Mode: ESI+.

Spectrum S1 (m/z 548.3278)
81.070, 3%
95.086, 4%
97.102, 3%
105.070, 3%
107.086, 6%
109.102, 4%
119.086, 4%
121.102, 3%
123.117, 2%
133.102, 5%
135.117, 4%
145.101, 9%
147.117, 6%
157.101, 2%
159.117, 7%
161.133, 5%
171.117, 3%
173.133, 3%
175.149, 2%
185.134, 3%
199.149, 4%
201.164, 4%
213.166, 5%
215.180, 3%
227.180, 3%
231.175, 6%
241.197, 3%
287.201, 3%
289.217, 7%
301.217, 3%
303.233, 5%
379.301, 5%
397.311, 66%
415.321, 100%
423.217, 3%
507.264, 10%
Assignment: Likely formula C27H46O8S ([M+NH4]+, ion C27H50NO8S+). Retention 288 s.

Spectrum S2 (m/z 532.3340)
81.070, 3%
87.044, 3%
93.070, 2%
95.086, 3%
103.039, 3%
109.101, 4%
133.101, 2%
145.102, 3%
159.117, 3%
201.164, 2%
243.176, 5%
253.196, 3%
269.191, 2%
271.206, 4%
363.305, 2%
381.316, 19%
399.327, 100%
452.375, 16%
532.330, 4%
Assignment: Likely formula C27H46O7S ([M+NH4]+, ion C27H50NO7S+). Retention 282 s.

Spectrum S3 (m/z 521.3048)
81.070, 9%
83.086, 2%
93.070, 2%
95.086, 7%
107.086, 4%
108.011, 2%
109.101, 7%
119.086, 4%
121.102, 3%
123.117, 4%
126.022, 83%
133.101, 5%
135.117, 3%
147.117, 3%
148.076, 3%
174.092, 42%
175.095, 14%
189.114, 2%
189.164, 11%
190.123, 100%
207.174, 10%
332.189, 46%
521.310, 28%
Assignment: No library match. Formula candidates: C28H45N2O5S+ 0.47. Low-mass fragments fit 109.101 C8H13+, 95.086 C7H11+, 81.070 C6H9+. Retention 290 s.

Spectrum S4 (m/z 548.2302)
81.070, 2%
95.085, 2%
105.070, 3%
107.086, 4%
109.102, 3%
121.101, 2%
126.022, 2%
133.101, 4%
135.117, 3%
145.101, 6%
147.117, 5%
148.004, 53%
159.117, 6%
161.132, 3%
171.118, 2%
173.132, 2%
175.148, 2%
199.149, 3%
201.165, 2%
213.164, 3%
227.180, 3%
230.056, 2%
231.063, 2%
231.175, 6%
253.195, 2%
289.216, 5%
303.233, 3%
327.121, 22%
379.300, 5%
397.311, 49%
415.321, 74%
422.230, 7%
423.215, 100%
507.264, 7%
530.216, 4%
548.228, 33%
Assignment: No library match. No formula scored well. Low-mass fragments fit 159.117 C12H15+, 147.117 C11H15+, 145.101 C11H13+. Retention 291 s.

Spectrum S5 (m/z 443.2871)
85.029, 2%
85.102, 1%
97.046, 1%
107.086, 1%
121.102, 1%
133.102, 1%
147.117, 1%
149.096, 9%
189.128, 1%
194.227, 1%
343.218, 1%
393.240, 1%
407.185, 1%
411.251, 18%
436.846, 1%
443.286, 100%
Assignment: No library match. Formula candidates: C21H39N4O6+ 0.24. Low-mass fragments fit 149.096 C10H13O+, 133.102 C10H13+, 121.102 C9H13+, 85.029 C4H5O2+. Retention 277 s.

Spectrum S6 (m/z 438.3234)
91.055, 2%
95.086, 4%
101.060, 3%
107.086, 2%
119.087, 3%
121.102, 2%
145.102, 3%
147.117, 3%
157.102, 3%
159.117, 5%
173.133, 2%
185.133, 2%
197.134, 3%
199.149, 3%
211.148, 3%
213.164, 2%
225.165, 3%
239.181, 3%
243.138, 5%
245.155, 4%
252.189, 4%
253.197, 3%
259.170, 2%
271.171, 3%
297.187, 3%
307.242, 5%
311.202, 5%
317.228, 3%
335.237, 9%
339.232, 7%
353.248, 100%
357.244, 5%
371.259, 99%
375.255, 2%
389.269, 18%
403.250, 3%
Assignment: Tentative composition C25H44NO5+. The call may need more than this one scan. Retention 276 s.
Fragment ions: 389.269: C24H37O4+ | 371.259: C24H35O3+ | 357.244: C23H33O3+ | 353.248: C24H33O2+ | 339.232: C23H31O2+ | 335.237: C24H31O+ | 307.242: C23H31+ | 159.117: C12H15+

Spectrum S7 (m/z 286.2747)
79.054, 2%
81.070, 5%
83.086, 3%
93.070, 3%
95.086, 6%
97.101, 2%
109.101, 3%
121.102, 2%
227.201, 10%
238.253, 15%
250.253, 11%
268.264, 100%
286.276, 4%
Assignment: Likely formula C17H35NO2 ([M+H]+, ion C17H36NO2+). Likely class: Organooxygen compounds. Retention 283 s.
Fragment ions: 286.276: precursor | 268.264: C17H34NO+ | 250.253: C17H32N+ | 238.253: C16H32N+ | 227.201: C14H27O2+ | 95.086: C7H11+ | 81.070: C6H9+

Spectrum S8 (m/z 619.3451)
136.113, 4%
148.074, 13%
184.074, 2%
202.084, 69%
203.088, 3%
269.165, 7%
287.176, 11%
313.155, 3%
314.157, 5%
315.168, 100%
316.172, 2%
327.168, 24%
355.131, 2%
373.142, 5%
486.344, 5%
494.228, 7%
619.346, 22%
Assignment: [M+Na]+ of C33H48N4O6, probably Stercobilinogen, CCC1C(=O)NC(Cc2[nH]c(Cc3[nH]c(CC4NC(=O)C(C)C4CC)c(C)c3CCC(=O)O)c(CCC(=O)O)c2C)C1C. Retention 279 s.
Fragment ions: 619.346: precursor | 373.142: C22H22NaO4+ | 315.168: C16H24N2NaO3+ | 287.176: C17H23N2O2+ | 269.165: C17H21N2O+ | 202.084: C10H13NNaO2+ | 148.074: C7H11NNaO+
Ranked candidates for C33H48N4O6 [M+Na]+: Stercobilinogen, CCC1C(=O)NC(Cc2[nH]c(Cc3[nH]c(CC4NC(=O)C(C)C4CC)c(C)c3CCC(=O)O)c(CCC(=O)O)c2C)C1C (0.75) | not listed (0.25)

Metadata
Species: Mus musculus
Mass spectrometer: Q Exactive
This injection: material: feces
Dataset: IHCair BSH mouse fecal QE
Keywords: mouse, fecal, hypoxia, bile salt hydrolase, bile
